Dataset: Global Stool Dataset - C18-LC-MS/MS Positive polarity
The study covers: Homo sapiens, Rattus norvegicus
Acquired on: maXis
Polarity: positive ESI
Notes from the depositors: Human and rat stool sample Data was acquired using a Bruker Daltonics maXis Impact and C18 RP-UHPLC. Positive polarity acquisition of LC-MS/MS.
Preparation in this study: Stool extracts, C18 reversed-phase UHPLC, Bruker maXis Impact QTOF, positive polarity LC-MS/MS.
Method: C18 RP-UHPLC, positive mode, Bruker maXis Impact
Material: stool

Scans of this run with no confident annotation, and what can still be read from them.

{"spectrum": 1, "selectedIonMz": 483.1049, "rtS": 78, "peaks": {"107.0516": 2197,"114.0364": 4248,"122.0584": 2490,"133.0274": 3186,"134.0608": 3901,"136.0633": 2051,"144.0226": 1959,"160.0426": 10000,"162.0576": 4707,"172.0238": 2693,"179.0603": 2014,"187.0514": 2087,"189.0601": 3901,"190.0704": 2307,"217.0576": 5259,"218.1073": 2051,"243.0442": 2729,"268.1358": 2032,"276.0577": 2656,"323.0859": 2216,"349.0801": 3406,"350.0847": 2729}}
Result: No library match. No confident formula. By mass alone: 172.0238 C6H6NO5+.

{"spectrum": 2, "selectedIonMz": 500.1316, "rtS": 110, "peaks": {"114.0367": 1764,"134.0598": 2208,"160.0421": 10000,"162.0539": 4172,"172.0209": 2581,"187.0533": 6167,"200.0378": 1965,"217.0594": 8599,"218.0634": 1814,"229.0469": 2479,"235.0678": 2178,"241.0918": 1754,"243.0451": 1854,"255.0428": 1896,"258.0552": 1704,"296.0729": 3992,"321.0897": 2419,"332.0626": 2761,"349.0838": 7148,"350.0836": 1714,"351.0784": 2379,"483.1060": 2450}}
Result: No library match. Tentative formulas, best first: C20H26N3O10S+ (100% of fragment height).

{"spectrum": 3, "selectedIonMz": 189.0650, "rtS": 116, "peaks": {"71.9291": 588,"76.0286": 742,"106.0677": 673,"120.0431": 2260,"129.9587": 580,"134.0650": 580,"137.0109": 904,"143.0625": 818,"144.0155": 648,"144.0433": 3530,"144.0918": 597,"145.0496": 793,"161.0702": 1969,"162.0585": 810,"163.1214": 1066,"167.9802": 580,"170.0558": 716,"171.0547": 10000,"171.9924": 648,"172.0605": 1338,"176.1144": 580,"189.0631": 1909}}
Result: C10H9N2O2+; most likely C10H8N2O2 as [M+H]+. No structure assigned.
Fragment ions: 120.0431 C7H6NO+ loss of C3H3NO | 144.0433 C9H6NO+ loss of CH3NO | 161.0702 C9H9N2O+ loss of CO | 171.0547 C10H7N2O+ loss of H2O | 189.0631 C10H9N2O2+ (precursor)
Structure candidates for C10H8N2O2 [M+H]+, most likely first: 6-(6-oxo-1H-pyridin-2-yl)-1H-pyridin-2-one, O=c1cccc(-c2cccc(=O)[nH]2)[nH]1 0.14 | something else 0.86

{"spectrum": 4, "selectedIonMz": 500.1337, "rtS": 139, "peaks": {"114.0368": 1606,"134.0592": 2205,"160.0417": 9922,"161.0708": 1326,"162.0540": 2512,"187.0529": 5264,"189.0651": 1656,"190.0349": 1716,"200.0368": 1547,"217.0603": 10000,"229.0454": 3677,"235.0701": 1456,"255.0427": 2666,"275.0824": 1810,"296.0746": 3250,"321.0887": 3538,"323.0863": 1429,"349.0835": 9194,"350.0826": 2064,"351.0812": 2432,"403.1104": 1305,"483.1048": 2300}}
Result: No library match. Tentative formulas, best first: C20H26N3O10S+ (100% of fragment height). Neutral losses: NH3 to 483.1048.

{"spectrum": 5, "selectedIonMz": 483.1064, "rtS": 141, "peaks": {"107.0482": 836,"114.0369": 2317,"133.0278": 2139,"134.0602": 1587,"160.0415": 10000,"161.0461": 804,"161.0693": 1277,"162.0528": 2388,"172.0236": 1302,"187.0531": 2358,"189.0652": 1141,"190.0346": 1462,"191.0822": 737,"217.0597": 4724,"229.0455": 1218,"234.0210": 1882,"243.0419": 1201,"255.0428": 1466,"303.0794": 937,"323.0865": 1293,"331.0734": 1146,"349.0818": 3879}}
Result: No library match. Tentative formulas, best first: C20H23N2O10S+ (90% of fragment height).

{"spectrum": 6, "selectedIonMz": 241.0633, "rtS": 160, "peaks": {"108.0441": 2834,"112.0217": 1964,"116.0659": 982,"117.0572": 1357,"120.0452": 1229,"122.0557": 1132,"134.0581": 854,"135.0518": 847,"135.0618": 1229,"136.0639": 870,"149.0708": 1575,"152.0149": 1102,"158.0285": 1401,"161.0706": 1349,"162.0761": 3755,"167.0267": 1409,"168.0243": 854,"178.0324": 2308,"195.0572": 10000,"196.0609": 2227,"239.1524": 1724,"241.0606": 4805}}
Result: Tentative composition C10H13N2O3S+.
Fragment ions: 108.0441 C6H6NO+ | 112.0217 C5H6NS+ | 117.0572 C8H7N+• | 149.0708 C8H9N2O+ loss of C2H4O2S | 161.0706 C9H9N2O+ loss of CH4O2S | 167.0267 C7H7N2OS+ loss of C3H6O2 | 178.0324 C9H8NOS+ loss of CH5NO2 | 195.0572 C9H11N2OS+ loss of CH2O2 | 241.0606 C10H13N2O3S+ (precursor)

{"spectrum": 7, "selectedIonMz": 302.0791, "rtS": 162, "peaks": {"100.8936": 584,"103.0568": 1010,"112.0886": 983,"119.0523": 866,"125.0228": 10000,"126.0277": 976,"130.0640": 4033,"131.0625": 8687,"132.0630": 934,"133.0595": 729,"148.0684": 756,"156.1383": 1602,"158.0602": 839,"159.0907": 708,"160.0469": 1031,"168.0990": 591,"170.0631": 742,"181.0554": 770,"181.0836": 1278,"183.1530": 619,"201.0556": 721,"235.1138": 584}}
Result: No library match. No confident formula. By mass alone: 159.0907 C10H11N2+, 130.0640 C9H8N+.

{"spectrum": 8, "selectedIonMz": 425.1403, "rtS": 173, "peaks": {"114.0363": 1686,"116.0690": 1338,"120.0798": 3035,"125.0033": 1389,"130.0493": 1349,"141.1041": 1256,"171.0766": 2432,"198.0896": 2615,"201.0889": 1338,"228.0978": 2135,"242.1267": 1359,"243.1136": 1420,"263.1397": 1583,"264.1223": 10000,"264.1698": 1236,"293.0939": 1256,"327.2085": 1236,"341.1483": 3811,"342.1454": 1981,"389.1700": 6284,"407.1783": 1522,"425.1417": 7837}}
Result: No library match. No confident formula. By mass alone: 130.0493 C5H8NO3+, 120.0798 C8H10N+.

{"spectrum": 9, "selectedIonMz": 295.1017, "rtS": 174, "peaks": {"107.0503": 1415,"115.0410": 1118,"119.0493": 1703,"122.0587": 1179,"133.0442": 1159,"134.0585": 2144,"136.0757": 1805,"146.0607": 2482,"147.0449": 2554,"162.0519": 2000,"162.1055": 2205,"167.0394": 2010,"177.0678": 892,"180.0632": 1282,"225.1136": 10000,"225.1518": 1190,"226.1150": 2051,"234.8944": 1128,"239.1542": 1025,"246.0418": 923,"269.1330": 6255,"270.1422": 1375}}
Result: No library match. No confident formula.

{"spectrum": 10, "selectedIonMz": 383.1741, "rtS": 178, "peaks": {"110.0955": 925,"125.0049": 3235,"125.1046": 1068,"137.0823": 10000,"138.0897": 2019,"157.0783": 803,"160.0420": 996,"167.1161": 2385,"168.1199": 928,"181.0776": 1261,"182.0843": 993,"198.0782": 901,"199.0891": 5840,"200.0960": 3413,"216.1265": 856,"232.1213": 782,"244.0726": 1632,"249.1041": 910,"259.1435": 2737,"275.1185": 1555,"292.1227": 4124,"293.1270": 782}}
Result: C17H27N4O4S+; most likely C17H26N4O4S as [M+H]+. No structure assigned.
Fragment ions: 110.0955 C7H12N+ | 125.0049 C6H5OS+ | 137.0823 C6H9N4+ | 138.0897 C6H10N4+• | 157.0783 C7H13N2S+ | 160.0420 C6H10NO2S+ | 182.0843 C6H16NO3S+ | 198.0782 C6H16NO4S+ | 199.0891 C9H15N2OS+ | 249.1041 C13H17N2OS+ | 259.1435 C15H19N2O2+ | 292.1227 C15H20N2O2S+•

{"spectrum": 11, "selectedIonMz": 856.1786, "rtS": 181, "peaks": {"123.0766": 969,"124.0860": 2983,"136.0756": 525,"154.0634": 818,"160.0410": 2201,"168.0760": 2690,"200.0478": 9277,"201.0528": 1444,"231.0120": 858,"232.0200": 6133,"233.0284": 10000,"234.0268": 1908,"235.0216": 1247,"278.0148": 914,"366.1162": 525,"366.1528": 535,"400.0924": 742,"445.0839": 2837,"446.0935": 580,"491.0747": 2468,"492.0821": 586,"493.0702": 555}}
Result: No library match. No confident formula. By mass alone: 168.0760 C7H10N3O2+, 136.0756 C8H10NO+, 124.0860 C6H10N3+.

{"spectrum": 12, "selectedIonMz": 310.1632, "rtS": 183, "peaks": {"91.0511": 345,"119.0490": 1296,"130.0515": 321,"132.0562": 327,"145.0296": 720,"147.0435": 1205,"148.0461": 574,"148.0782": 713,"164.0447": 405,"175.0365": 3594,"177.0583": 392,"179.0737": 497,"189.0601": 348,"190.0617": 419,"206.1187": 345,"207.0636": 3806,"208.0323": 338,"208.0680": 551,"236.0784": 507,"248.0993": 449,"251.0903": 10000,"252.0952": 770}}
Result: Ion formula C16H24NO5+; adduct and structure open. A better scan would help confirm this.
Fragment ions: 119.0490 C8H7O+ | 147.0435 C9H7O2+ | 207.0636 C11H11O4+ | 251.0903 C13H15O5+ loss of C3H9N

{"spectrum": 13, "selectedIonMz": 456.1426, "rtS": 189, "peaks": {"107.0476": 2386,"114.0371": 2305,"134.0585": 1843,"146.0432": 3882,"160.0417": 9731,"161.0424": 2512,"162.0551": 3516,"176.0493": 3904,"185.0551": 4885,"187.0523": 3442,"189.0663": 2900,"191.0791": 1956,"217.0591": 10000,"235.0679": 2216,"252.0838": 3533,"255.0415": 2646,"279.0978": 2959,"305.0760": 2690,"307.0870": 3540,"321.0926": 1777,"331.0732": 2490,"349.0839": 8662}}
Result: Tentative composition C19H26N3O8S+.
Fragment ions: 107.0476 C5H5N3+• | 114.0371 C5H8NS+ | 160.0417 C6H10NO2S+ | 162.0551 C9H8NO2+ | 185.0551 C7H9N2O4+ | 187.0523 C7H11N2O2S+ | 217.0591 C11H9N2O3+ | 252.0838 C16H14NS+ | 255.0415 C10H11N2O4S+ | 279.0978 C13H15N2O5+ | 305.0760 C14H13N2O6+ | 307.0870 C15H17NO4S+• | 331.0732 C16H15N2O4S+ | 349.0839 C16H17N2O5S+

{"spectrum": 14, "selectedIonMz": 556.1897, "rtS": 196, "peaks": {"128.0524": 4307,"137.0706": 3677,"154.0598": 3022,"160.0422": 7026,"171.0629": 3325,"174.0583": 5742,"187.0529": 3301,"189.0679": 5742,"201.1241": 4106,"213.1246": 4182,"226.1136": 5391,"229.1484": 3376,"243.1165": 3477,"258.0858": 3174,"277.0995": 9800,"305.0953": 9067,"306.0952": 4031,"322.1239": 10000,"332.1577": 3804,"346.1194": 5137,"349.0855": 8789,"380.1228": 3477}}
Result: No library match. No confident formula. By mass alone: 154.0598 C6H8N3O2+, 137.0706 C7H9N2O+.

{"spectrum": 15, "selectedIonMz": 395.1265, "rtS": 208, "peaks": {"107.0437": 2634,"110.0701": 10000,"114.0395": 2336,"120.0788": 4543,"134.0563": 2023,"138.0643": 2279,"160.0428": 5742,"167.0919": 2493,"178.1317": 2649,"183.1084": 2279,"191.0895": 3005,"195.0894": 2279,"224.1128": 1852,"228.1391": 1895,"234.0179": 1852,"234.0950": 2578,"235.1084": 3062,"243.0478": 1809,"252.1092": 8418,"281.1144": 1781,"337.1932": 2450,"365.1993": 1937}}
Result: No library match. No confident formula. By mass alone: 110.0701 C5H8N3+.

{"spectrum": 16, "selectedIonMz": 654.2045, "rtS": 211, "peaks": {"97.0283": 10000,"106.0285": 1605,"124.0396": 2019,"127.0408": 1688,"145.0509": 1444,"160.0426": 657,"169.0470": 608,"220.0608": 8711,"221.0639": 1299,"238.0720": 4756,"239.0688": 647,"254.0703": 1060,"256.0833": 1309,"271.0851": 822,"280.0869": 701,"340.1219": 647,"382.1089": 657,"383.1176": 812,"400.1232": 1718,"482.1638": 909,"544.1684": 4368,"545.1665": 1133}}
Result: Tentative composition C29H36NO16+.
Fragment ions: 97.0283 C5H5O2+ | 106.0285 C6H4NO+ | 124.0396 C6H6NO2+ | 127.0408 C9H5N+• | 145.0509 C9H7NO+• | 220.0608 C11H10NO4+ | 239.0688 C15H11O3+ | 254.0703 C19H10O+• | 340.1219 C12H22NO10+ | 383.1176 C14H23O12+ | 400.1232 C17H22NO10+ | 482.1638 C22H28NO11+

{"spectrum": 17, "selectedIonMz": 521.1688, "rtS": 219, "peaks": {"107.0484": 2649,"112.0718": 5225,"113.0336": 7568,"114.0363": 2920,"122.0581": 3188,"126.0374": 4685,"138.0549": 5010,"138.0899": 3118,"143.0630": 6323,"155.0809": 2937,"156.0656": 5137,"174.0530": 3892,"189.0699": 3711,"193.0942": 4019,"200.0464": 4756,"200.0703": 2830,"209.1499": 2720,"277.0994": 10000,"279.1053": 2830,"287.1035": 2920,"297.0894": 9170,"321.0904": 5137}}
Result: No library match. No confident formula. By mass alone: 156.0656 C7H10NO3+, 155.0809 C7H11N2O2+, 138.0549 C7H8NO2+, 113.0336 C4H5N2O2+.

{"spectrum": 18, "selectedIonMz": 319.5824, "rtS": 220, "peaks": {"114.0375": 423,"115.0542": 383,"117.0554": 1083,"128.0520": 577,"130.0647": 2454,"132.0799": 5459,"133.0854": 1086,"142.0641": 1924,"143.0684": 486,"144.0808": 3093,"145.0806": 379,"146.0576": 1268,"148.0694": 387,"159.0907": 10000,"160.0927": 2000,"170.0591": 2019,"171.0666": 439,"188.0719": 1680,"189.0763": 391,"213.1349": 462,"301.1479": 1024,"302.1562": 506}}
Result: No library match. No confident formula.

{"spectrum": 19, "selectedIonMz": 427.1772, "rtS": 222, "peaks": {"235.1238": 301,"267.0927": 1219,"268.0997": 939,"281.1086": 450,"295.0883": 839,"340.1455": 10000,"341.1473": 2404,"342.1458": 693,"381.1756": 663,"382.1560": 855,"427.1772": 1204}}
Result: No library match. Tentative formulas, best first: C20H28N4NaO3S+ (95% of fragment height).

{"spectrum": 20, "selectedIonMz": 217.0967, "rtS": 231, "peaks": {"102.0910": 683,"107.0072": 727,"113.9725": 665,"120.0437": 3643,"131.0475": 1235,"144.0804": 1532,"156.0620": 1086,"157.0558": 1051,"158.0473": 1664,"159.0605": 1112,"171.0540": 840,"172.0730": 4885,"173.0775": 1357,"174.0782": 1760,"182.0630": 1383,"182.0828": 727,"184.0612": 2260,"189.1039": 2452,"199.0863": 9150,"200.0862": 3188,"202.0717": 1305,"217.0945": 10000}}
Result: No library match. No confident formula. Neutral losses: H2O to 199.0863. By mass alone: 144.0804 C10H10N+.

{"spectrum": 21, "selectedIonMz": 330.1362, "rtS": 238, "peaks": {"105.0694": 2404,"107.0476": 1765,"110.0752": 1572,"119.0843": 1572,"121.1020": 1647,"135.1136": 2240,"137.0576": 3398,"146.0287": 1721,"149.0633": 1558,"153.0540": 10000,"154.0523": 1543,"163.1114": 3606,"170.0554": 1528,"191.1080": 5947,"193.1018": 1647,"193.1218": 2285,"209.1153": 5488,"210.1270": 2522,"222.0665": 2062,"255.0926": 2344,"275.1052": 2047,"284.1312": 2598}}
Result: Tentative composition C15H24NO5S+.

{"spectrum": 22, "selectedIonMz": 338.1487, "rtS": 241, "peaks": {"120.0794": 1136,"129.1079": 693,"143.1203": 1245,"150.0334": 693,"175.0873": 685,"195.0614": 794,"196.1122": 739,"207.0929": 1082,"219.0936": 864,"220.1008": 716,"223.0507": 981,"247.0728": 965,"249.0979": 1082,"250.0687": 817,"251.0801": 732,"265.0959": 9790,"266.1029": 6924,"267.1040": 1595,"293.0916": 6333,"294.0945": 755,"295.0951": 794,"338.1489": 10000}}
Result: Likely Zolpidem carboxylic acid, Cc1ccc2nc(-c3ccc(C(=O)O)cc3)c(CC(=O)N(C)C)n2c1 or a close isomer (C19H19N3O3, [M+H]+). Class: Azoles.
Fragment ions: 120.0794 C8H10N+ | 196.1122 C14H14N+ | 251.0801 C15H11N2O2+ loss of C4H9NO | 265.0959 C16H13N2O2+ loss of C3H7NO | 266.1029 C16H14N2O2+• | 293.0916 C17H13N2O3+ loss of C2H7N | 338.1489 C19H20N3O3+ (precursor)
Structure candidates for C19H19N3O3 [M+H]+, most likely first: Zolpidem carboxylic acid, Cc1ccc2nc(-c3ccc(C(=O)O)cc3)c(CC(=O)N(C)C)n2c1 0.23 | Cc1ccc(-c2nc3ccc(C(=O)O)cn3c2CC(=O)N(C)C)cc1 0.19 | Cc1ccc(-c2nc3cc(C(=O)O)ccn3c2CC(=O)N(C)C)cc1 (in silico) 0.03 | something else 0.55
